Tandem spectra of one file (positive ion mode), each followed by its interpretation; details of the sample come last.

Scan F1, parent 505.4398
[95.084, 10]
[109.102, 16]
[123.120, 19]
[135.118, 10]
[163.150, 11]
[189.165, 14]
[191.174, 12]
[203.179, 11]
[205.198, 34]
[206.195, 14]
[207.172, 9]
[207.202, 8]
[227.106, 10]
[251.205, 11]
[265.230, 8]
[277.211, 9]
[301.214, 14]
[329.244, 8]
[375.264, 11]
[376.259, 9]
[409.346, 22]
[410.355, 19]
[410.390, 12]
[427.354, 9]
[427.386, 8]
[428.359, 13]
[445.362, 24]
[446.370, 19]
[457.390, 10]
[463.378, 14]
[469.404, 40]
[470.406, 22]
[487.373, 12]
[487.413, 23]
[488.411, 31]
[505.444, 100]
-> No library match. No confident formula. Losses from the precursor: NH3 to 488.411. Fragments with one fitting formula: 109.102 C8H13+. Elutes at 16.5 min.

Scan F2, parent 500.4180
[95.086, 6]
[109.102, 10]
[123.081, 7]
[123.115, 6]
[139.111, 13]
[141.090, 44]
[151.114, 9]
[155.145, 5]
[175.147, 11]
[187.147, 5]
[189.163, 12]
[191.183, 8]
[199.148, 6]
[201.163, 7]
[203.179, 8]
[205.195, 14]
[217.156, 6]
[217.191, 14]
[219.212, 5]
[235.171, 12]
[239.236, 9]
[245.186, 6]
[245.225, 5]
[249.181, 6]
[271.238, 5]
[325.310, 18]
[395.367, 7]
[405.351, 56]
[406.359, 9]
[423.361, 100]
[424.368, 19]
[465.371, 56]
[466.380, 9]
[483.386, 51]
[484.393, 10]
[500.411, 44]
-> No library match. No confident formula. Fragments with one fitting formula: 123.081 C8H11O+, 109.102 C8H13+, 95.086 C7H11+. Elutes at 16.5 min.

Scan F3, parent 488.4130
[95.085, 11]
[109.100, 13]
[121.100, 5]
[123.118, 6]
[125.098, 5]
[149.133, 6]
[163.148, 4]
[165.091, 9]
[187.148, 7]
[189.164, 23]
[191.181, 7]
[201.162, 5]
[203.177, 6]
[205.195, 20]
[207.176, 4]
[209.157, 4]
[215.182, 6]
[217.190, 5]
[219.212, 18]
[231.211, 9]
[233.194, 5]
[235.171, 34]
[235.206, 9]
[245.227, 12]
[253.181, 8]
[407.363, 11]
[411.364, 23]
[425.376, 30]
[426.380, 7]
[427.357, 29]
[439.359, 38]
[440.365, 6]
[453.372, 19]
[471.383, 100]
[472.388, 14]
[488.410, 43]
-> Peaks explained: 471.383 C31H51O3+, 439.359 C30H47O2+, 425.376 C30H49O+. Ion C31H54NO3+, likely [M+NH4]+ of C31H50O3; structure open. (p = 0.71). Elutes at 16.5 min.

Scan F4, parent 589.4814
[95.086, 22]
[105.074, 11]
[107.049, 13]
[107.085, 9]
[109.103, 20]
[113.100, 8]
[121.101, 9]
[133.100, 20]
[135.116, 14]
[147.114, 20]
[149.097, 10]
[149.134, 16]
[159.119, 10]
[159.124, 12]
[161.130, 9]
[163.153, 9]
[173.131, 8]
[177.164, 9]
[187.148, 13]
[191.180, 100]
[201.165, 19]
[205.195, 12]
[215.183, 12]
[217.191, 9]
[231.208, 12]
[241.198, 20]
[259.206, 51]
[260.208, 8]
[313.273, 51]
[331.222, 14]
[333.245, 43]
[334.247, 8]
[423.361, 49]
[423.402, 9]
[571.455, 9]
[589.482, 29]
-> Ion formula probably C37H65O5+. Elutes at 16.6 min.

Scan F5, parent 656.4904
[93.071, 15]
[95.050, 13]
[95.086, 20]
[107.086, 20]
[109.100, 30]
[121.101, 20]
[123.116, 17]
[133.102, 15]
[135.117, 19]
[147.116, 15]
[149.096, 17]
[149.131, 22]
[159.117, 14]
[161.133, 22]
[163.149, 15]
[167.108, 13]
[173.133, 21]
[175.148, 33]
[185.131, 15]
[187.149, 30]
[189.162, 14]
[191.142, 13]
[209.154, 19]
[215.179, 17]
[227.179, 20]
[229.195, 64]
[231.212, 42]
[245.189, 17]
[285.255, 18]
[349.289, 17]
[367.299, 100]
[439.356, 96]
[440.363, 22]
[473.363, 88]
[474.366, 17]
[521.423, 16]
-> Fragment formulas: 473.363 C30H49O4+, 439.356 C30H47O2+, 367.299 C26H39O+, 231.212 C17H27+, 229.195 C17H25+, 187.149 C14H19+. Ion formula probably C40H66NO6+. (p = 0.63). Elutes at 16.6 min.

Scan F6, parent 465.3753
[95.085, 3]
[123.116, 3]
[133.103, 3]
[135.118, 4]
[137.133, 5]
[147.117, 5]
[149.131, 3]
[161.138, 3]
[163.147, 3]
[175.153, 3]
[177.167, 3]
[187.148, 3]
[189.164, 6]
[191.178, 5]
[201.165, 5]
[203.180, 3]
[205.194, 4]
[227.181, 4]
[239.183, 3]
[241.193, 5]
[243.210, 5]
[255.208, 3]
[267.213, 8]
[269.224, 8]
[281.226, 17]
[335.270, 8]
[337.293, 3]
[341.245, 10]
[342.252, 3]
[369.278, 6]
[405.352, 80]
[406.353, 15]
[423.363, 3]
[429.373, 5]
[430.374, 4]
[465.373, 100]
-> Assigned ions: 405.352 C30H45+, 281.226 C21H29+. Ion formula probably C32H49O2+. (p = 0.71). Elutes at 16.6 min.

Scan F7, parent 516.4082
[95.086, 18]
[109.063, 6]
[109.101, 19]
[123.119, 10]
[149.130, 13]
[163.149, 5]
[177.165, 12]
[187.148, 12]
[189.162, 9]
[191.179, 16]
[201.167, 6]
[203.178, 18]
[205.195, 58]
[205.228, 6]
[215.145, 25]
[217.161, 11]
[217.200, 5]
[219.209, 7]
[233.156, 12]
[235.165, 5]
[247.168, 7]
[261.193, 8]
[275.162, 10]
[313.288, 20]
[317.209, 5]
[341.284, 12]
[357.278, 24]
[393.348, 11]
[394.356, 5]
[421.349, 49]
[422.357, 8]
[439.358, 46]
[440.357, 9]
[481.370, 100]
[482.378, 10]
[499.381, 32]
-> Ion C32H54NO4+, likely [M+NH4]+ of C32H50O4; structure open. This scan alone may not settle the call. (p = 0.86). Elutes at 16.6 min.

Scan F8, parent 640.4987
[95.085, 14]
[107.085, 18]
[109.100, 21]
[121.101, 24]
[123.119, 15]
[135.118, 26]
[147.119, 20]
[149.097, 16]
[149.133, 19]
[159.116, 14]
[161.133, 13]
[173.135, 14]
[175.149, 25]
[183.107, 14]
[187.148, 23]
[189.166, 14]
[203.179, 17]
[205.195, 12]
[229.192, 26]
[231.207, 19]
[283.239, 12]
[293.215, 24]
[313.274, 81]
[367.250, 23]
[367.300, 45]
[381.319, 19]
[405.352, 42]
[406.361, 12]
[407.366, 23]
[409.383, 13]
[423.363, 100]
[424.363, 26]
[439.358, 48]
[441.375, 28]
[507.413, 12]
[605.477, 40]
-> Peaks explained: 423.363 C30H47O+, 313.274 C19H37O3+. Ion formula probably C40H66NO5+. (p = 0.57). Elutes at 16.6 min.

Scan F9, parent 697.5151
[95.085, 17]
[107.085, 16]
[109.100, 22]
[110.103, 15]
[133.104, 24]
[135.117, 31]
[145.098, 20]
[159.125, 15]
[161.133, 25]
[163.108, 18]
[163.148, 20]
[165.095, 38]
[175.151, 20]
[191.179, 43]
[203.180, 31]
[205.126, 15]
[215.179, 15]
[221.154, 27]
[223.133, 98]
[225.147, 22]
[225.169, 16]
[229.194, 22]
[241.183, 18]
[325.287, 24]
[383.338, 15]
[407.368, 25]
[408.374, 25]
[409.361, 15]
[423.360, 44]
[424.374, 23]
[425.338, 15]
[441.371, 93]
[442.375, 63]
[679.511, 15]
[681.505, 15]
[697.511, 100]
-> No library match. No confident formula. Fragments with one fitting formula: 109.100 C8H13+, 107.085 C8H11+, 95.085 C7H11+. Elutes at 16.6 min.

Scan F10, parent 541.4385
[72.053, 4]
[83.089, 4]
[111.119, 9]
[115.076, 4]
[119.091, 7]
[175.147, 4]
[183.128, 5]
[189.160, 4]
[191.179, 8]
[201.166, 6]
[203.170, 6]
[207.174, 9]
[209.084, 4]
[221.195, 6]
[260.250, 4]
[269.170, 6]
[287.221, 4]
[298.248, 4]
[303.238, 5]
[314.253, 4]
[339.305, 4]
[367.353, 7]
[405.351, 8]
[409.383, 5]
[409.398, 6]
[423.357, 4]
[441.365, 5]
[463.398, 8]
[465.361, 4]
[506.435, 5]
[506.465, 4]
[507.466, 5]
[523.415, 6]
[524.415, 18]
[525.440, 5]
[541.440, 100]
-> Composition C34H57N2O3+; not identified further. This ion alone may not settle the call. Elutes at 16.6 min.

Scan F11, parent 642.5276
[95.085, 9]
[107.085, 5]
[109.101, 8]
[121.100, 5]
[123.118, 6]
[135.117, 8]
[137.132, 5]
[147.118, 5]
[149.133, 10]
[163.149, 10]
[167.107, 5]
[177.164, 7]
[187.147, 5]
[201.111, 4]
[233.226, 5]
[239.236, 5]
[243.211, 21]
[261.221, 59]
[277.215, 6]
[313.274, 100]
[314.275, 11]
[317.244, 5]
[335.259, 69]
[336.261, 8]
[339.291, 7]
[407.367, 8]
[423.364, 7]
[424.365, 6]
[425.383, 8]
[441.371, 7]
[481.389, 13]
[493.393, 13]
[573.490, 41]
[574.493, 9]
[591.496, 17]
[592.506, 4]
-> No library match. No confident formula. Fragments with one fitting formula: 109.101 C8H13+, 107.085 C8H11+, 95.085 C7H11+. Elutes at 16.6 min.

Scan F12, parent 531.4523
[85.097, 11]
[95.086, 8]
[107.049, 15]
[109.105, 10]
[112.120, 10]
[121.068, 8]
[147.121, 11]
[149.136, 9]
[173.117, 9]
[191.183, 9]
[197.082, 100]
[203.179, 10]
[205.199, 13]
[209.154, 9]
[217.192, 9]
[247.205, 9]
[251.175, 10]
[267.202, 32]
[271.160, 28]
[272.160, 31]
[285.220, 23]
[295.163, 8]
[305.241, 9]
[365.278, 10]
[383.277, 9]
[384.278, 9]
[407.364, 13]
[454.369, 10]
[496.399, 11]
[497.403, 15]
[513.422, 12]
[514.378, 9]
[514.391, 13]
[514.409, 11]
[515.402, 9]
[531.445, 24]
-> Ion formula probably C33H59N2O3+. This ion alone may not settle the call. Elutes at 16.7 min.

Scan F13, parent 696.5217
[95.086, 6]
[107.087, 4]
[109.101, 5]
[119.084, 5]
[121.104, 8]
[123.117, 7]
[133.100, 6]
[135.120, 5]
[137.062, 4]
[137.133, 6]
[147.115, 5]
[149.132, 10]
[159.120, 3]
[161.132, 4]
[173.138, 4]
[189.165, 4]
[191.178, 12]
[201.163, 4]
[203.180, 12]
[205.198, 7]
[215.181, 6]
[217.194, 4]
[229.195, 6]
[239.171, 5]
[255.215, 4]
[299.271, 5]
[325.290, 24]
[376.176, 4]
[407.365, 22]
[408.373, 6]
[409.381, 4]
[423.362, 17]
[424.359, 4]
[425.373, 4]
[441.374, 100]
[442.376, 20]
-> Fragments: 441.374 C30H49O2+, 423.362 C30H47O+, 407.365 C30H47+, 325.290 C24H37+. Ion formula probably C43H70NO6+. (p = 0.58). Elutes at 16.7 min.

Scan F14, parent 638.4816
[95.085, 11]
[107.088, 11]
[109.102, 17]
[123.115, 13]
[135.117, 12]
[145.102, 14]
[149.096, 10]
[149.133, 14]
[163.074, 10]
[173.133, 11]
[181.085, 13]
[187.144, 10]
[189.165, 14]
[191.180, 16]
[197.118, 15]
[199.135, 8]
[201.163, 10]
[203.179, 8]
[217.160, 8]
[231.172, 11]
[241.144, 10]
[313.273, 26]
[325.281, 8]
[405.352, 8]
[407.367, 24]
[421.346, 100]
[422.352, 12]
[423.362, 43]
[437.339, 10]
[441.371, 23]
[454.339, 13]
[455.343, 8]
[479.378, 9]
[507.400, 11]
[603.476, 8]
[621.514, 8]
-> Ion formula probably C40H64NO5+. (p = 0.81). Elutes at 16.7 min.

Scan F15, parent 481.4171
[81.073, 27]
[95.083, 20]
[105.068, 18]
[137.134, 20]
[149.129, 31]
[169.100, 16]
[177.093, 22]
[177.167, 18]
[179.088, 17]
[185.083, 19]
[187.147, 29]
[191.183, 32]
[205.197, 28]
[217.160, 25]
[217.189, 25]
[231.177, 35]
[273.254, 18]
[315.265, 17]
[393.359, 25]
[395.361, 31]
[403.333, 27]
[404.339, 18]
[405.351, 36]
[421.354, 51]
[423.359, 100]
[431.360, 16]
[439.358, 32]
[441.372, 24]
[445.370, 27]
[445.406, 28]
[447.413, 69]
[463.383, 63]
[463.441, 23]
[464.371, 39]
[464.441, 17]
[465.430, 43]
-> Ion formula probably C32H53N2O+. This ion alone may not settle the call. Elutes at 16.7 min.

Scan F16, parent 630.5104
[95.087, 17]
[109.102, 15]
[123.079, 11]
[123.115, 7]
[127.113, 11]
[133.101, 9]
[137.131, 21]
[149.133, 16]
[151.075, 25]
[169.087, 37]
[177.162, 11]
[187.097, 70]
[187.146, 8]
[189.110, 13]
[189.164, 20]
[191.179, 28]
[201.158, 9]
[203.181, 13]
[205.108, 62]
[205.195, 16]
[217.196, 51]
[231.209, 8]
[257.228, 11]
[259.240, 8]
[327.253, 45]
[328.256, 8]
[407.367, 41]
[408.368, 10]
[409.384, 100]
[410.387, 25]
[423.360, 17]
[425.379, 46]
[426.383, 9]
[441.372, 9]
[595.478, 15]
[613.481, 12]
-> Assigned ions: 425.379 C30H49O+, 409.384 C30H49+, 327.253 C19H35O4+, 217.196 C16H25+, 205.108 C9H17O5+, 187.097 C9H15O4+. Ion C39H68NO5+, likely [M+NH4]+ of C39H64O5; structure open. (p = 0.79). Elutes at 16.8 min.

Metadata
Source given for the study: eudicotyledons
Acquired on: Maxis II q-TOF
Preparation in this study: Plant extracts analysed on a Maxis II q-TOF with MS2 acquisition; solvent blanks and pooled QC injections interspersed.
Project: Various plant parts
